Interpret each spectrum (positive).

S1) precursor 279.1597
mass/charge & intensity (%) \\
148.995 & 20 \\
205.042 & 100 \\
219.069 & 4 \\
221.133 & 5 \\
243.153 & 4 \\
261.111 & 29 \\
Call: Ion formula C16H23O4+; adduct and structure open. A better scan would help confirm this. Some main peaks are unassigned, so the spectrum may be mixed. tR 329 s.

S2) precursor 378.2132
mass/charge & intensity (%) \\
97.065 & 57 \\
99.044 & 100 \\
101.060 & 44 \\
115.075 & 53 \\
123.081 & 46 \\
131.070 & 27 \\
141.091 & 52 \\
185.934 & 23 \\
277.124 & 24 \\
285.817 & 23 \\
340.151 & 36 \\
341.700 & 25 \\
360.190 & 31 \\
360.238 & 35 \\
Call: Best ion formula, uncertain: C17H32NO8+. The call may need more than this one scan. Confidence 0.55. tR 330 s.
Peak assignments: 141.091: C8H13O2+ | 131.070: C6H11O3+ | 123.081: C8H11O+ | 115.075: C6H11O2+ | 101.060: C5H9O2+ | 99.044: C5H7O2+ | 97.065: C6H9O+

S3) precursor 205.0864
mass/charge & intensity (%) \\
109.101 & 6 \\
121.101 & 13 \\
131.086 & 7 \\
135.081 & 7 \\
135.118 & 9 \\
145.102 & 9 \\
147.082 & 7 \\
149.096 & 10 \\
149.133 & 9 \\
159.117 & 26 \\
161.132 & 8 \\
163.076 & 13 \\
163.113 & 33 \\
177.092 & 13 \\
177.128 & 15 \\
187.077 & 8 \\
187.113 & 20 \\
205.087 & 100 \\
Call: Best ion formula, uncertain: C12H13O3+. A better scan would help confirm this. tR 334 s.

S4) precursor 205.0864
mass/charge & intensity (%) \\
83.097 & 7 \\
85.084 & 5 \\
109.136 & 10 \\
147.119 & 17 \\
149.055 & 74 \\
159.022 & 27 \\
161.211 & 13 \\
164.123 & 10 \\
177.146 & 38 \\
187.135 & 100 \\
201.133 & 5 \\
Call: Best ion formula, uncertain: C12H13O3+. A better scan would help confirm this. Some main peaks are unassigned, so the spectrum may be mixed. tR 335 s.

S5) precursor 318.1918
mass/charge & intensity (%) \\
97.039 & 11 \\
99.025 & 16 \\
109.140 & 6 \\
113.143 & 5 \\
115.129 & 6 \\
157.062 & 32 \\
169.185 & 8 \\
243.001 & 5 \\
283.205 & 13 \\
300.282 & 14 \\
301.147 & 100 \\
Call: Ion formula C15H28NO6+; adduct and structure open. A better scan would help confirm this. Some main peaks are unassigned, so the spectrum may be mixed. tR 336 s.

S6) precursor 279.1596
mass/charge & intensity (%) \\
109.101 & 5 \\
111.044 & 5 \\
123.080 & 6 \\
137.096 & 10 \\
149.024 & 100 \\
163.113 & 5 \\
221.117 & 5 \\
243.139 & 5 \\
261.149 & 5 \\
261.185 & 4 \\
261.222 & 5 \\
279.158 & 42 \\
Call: Likely formula C16H22O4 ([M+H]+, ion C16H23O4+). Confidence 1.00. tR 340 s.
Chance of each structure for C16H22O4 [M+H]+: Dibutyl phthalate, CCCCOC(=O)c1ccccc1C(=O)OCCCC 16% | bis(prop-1-ynyl) decanedioate, CC#COC(=O)CCCCCCCCC(=O)OC#CC 5% | Diisobutyl phthalate, CC(C)COC(=O)c1ccccc1C(=O)OCC(C)C 4% | Octyl hydrogen phthalate, CCCCCCCCOC(=O)c1ccccc1C(=O)O 3% | bis(but-2-ynyl) octanedioate, CC#CCOC(=O)CCCCCCC(=O)OCC#CC 3% | something else 69%
Peak assignments: 279.158: C16H23O4+ (precursor) | 261.149: C16H21O3+ (H2O lost) | 243.139: C16H19O2+ (2 H2O lost) | 221.117: C13H17O3+ (C3H6O lost) | 163.113: C11H15O+ | 149.024: C8H5O3+ | 137.096: C9H13O+ | 123.080: C8H11O+ | 111.044: C6H7O2+ | 109.101: C8H13+

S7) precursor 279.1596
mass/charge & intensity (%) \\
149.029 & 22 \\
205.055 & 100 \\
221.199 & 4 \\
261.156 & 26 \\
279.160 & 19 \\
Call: Best ion formula, uncertain: C16H23O4+. A better scan would help confirm this. Some main peaks are unassigned, so the spectrum may be mixed. tR 341 s.

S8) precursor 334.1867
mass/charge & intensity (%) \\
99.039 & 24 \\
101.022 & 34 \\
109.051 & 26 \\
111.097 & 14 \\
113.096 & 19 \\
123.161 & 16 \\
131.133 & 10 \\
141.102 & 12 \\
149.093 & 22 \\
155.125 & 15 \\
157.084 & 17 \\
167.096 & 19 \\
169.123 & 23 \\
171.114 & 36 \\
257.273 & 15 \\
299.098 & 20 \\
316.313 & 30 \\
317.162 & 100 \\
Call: Precursor loses NH3 to 317.162. tR 342 s.

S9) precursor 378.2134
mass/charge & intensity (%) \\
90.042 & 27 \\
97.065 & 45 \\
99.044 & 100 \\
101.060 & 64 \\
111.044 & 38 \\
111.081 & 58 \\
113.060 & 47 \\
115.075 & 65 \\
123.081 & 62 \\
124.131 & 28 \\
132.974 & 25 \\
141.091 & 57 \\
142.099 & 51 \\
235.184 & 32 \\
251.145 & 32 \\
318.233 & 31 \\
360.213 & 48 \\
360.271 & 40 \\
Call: Best ion formula, uncertain: C17H32NO8+. The call may need more than this one scan. Confidence 0.54. tR 342 s.
Peak assignments: 141.091: C8H13O2+ | 123.081: C8H11O+ | 115.075: C6H11O2+ | 113.060: C6H9O2+ | 111.081: C7H11O+ | 111.044: C6H7O2+ | 101.060: C5H9O2+ | 99.044: C5H7O2+ | 97.065: C6H9O+

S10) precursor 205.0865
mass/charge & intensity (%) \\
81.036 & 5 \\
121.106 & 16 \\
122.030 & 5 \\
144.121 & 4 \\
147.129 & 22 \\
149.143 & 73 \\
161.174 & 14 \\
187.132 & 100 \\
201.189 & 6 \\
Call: Best ion formula, uncertain: C12H13O3+. A better scan would help confirm this. Some main peaks are unassigned, so the spectrum may be mixed. tR 349 s.

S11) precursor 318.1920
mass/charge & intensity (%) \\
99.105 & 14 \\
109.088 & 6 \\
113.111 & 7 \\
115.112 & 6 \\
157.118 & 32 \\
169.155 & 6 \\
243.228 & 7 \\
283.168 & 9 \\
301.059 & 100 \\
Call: Ion formula C15H28NO6+; adduct and structure open. A better scan would help confirm this. Some main peaks are unassigned, so the spectrum may be mixed. tR 350 s.

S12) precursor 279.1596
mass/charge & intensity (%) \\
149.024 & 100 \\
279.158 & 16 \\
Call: [M+H]+ of C16H22O4; a weak lead is Dibutyl phthalate, CCCCOC(=O)c1ccccc1C(=O)OCCCC or something close to it. Likely class: Benzene and substituted derivatives. Confidence 0.52. tR 352 s.
Chance of each structure for C16H22O4 [M+H]+: Dibutyl phthalate, CCCCOC(=O)c1ccccc1C(=O)OCCCC 52% | Diisobutyl phthalate, CC(C)COC(=O)c1ccccc1C(=O)OCC(C)C 7% | MEHP, CCCCC(CC)COC(=O)c1ccccc1C(=O)O 5% | something else 36%
Peak assignments: 279.158: C16H23O4+ (precursor) | 149.024: C8H5O3+

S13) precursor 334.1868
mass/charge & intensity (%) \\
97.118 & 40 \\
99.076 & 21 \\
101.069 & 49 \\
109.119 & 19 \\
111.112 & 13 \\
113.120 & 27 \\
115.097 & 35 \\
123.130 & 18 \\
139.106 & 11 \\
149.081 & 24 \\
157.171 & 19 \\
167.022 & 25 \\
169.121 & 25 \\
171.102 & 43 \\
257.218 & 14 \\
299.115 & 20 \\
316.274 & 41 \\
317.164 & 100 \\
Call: Candidate ion formulas, none certain: C16H24N5O3+ (48% of fragment height). Small ions: 157.171 C9H21N2+, 115.097 C4H11N4+. tR 354 s.

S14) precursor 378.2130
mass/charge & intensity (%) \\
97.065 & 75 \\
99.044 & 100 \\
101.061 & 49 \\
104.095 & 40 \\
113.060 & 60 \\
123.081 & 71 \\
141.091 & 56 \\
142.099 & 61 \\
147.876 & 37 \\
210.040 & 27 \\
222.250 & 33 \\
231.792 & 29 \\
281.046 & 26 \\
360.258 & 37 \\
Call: Best ion formula, uncertain: C17H32NO8+. The call may need more than this one scan. Confidence 0.56. tR 354 s.
Peak assignments: 141.091: C8H13O2+ | 123.081: C8H11O+ | 113.060: C6H9O2+ | 101.061: C5H9O2+ | 99.044: C5H7O2+ | 97.065: C6H9O+

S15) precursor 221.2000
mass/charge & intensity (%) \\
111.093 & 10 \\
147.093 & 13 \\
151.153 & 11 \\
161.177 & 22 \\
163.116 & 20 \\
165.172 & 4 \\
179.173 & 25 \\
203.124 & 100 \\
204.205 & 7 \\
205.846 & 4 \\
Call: Small ions: 161.177 C7H21N4+. tR 356 s.

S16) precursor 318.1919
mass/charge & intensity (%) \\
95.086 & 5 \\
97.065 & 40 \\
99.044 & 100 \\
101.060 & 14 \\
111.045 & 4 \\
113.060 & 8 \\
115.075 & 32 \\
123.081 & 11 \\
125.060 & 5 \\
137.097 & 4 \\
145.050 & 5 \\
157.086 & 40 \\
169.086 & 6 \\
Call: Likely formula C15H24O6 ([M+NH4]+, ion C15H28NO6+). Confidence 0.88. tR 359 s.
Chance of each structure for C15H24O6 [M+NH4]+: CC=COC1C(C2COC(C)(C)O2)OC2OC(C)(C)OC21 11% | something else 89%
Peak assignments: 169.086: C9H13O3+ | 157.086: C8H13O3+ | 145.050: C6H9O4+ | 137.097: C9H13O+ | 125.060: C7H9O2+ | 123.081: C8H11O+ | 115.075: C6H11O2+ | 113.060: C6H9O2+ | 111.045: C6H7O2+ | 101.060: C5H9O2+ | 99.044: C5H7O2+ | 97.065: C6H9O+ | 95.086: C7H11+

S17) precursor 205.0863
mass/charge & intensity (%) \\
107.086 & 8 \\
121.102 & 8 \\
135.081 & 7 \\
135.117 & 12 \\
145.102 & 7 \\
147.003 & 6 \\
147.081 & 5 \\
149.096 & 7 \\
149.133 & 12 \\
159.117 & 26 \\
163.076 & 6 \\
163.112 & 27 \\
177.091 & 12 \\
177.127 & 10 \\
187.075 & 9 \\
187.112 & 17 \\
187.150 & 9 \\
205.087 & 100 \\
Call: Best ion formula, uncertain: C12H13O3+. A better scan would help confirm this. tR 362 s.

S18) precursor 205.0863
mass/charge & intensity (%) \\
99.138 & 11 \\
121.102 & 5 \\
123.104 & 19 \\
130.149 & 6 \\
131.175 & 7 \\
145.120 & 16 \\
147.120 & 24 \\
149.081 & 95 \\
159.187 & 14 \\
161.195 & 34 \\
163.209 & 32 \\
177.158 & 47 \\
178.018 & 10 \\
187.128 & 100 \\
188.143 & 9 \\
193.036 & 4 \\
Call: Best ion formula, uncertain: C12H13O3+. A better scan would help confirm this. Some main peaks are unassigned, so the spectrum may be mixed. tR 363 s.

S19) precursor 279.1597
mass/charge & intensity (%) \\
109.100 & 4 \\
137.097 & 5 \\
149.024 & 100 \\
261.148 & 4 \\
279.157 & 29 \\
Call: Likely formula C16H22O4 ([M+H]+, ion C16H23O4+). Likely class: Benzene and substituted derivatives. Confidence 0.95. tR 363 s.
Chance of each structure for C16H22O4 [M+H]+: Dibutyl phthalate, CCCCOC(=O)c1ccccc1C(=O)OCCCC 30% | Diisobutyl phthalate, CC(C)COC(=O)c1ccccc1C(=O)OCC(C)C 7% | MEHP, CCCCC(CC)COC(=O)c1ccccc1C(=O)O 5% | something else 58%
Peak assignments: 279.157: C16H23O4+ (precursor) | 261.148: C16H21O3+ (H2O lost) | 149.024: C8H5O3+ | 137.097: C9H13O+ | 109.100: C8H13+

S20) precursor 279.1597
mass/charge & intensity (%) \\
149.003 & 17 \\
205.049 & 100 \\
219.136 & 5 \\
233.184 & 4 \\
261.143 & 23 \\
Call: Ion formula C16H23O4+; adduct and structure open. A better scan would help confirm this. Some main peaks are unassigned, so the spectrum may be mixed. tR 364 s.

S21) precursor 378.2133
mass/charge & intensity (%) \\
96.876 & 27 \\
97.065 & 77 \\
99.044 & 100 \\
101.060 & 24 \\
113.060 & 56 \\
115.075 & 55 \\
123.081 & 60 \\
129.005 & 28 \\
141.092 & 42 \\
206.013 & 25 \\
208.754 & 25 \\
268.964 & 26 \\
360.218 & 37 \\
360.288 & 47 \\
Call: Best ion formula, uncertain: C17H32NO8+. The call may need more than this one scan. Confidence 0.50. tR 365 s.
Peak assignments: 141.092: C8H13O2+ | 123.081: C8H11O+ | 115.075: C6H11O2+ | 113.060: C6H9O2+ | 101.060: C5H9O2+ | 99.044: C5H7O2+ | 97.065: C6H9O+

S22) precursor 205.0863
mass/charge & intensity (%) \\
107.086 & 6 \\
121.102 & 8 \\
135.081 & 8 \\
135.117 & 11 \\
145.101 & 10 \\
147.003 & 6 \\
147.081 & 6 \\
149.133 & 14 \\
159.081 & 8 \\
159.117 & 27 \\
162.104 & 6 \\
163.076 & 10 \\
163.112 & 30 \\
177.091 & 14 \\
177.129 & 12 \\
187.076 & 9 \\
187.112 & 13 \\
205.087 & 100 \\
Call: Best ion formula, uncertain: C12H13O3+. A better scan would help confirm this. tR 372 s.

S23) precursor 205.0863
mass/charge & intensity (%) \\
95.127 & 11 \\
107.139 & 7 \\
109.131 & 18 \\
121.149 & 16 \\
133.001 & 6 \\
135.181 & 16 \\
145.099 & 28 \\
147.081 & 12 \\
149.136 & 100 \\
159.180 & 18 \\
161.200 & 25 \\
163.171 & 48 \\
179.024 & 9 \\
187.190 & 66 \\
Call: Best ion formula, uncertain: C12H13O3+. A better scan would help confirm this. Some main peaks are unassigned, so the spectrum may be mixed. tR 373 s.

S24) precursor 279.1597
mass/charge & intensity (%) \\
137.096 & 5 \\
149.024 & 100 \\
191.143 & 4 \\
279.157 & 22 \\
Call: [M+H]+ of C16H22O4; a weak lead is Dibutyl phthalate, CCCCOC(=O)c1ccccc1C(=O)OCCCC or something close to it. Likely class: Benzene and substituted derivatives. Confidence 0.50. tR 375 s.
Chance of each structure for C16H22O4 [M+H]+: Dibutyl phthalate, CCCCOC(=O)c1ccccc1C(=O)OCCCC 50% | Diisobutyl phthalate, CC(C)COC(=O)c1ccccc1C(=O)OCC(C)C 7% | MEHP, CCCCC(CC)COC(=O)c1ccccc1C(=O)O 5% | something else 38%
Peak assignments: 279.157: C16H23O4+ (precursor) | 191.143: C13H19O+ (C3H4O3 lost) | 149.024: C8H5O3+ | 137.096: C9H13O+

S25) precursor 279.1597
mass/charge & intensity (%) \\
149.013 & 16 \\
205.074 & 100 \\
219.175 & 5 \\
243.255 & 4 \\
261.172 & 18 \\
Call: Ion formula C16H23O4+; adduct and structure open. A better scan would help confirm this. Some main peaks are unassigned, so the spectrum may be mixed. tR 376 s.

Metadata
MS platform: LTQ Velos ETD
Run type: blank
Method: lipidomics LC-MS/MS positive mode
Dataset: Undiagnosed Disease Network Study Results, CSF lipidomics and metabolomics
